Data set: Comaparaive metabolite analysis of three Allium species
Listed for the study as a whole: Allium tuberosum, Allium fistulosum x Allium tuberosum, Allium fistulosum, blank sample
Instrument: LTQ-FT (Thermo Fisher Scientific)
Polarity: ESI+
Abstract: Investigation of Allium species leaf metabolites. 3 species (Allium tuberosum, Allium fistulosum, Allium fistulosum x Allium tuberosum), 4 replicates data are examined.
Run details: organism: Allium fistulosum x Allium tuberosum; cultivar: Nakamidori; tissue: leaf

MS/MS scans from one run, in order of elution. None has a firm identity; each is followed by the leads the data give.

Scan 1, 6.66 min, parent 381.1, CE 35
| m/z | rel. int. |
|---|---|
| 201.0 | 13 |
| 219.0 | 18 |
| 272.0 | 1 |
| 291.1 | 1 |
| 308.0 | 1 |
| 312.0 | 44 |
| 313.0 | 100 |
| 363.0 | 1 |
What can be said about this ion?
Reads as inorganic or metal-containing ion. This scan alone may not settle the call. (p = 0.78)

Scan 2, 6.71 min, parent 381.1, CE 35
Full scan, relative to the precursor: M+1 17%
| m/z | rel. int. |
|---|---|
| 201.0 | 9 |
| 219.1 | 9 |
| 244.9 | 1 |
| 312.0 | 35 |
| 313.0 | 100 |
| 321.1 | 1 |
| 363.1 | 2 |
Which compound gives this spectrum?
Reads as inorganic or metal-containing ion. This scan alone may not settle the call. (p = 0.78)

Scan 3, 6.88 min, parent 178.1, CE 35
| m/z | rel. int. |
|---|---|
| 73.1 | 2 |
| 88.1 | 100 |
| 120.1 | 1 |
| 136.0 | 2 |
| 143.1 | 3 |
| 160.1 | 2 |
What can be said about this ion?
Best ion formula, uncertain: C6H12NO3S+. This scan alone may not settle the call. (p = 0.88)

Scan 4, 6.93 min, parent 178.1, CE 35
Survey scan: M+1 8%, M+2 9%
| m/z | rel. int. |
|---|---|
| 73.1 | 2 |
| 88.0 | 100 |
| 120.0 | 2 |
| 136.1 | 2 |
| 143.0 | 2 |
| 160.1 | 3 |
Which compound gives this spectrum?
Best ion formula, uncertain: C6H12NO3S+. This scan alone may not settle the call.

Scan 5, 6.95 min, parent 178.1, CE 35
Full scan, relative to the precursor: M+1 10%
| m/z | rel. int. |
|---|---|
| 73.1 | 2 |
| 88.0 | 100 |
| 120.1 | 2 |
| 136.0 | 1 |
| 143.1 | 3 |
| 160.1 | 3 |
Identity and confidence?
Best ion formula, uncertain: C6H12NO3S+. This scan alone may not settle the call. (p = 0.88)

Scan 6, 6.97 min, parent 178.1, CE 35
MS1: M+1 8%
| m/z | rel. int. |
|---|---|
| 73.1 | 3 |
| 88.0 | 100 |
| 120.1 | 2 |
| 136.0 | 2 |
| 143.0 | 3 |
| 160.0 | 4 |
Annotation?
Best ion formula, uncertain: C6H12NO3S+. This scan alone may not settle the call.

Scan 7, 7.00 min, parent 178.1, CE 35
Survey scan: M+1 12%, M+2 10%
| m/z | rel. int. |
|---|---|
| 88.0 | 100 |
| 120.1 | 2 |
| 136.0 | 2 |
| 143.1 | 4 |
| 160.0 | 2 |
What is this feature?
Best ion formula, uncertain: C6H12NO3S+. This scan alone may not settle the call.

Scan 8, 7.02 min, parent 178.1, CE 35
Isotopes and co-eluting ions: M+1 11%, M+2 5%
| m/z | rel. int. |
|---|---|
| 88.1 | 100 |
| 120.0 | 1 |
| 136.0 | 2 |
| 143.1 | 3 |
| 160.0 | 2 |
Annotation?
Best ion formula, uncertain: C6H12NO3S+. This scan alone may not settle the call.

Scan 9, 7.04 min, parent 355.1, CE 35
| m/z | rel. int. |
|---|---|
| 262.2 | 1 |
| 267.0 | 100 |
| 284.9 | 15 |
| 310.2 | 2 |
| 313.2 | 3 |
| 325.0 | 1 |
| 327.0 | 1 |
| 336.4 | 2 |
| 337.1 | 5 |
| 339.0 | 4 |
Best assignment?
Tentatively 2-amino-3-prop-2-enylsulfinylpropanoic acid, C=CC[S+]([O-])CC(N)C(=O)O or a related isomer (C6H11NO3S, [2M+H]+). This ion alone may not settle the call. (p = 0.50)

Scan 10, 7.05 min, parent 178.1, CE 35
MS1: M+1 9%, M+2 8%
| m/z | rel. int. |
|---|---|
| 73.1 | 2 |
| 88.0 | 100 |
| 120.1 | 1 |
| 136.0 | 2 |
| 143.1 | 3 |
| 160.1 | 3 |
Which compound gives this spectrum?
Best ion formula, uncertain: C6H12NO3S+. This scan alone may not settle the call.

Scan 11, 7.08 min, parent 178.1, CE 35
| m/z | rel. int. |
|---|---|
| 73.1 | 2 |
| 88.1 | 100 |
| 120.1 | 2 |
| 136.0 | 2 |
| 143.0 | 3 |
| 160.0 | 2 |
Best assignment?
Best ion formula, uncertain: C6H12NO3S+. This scan alone may not settle the call.

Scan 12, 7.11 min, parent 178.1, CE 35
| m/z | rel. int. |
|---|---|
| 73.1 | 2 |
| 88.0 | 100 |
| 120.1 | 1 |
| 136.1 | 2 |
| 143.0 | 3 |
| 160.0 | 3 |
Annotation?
Best ion formula, uncertain: C6H12NO3S+. This scan alone may not settle the call.

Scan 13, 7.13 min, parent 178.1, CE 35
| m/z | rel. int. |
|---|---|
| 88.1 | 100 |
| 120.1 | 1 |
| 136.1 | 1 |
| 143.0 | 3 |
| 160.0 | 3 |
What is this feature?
Best ion formula, uncertain: C6H12NO3S+. This scan alone may not settle the call.

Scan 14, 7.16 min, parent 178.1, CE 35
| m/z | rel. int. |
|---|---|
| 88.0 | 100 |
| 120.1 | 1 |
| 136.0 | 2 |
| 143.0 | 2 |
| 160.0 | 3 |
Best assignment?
Best ion formula, uncertain: C6H12NO3S+. This scan alone may not settle the call.

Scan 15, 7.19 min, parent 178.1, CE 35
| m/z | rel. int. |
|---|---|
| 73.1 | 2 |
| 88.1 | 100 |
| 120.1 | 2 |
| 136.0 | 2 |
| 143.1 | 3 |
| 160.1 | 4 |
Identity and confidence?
Best ion formula, uncertain: C6H12NO3S+. This scan alone may not settle the call.
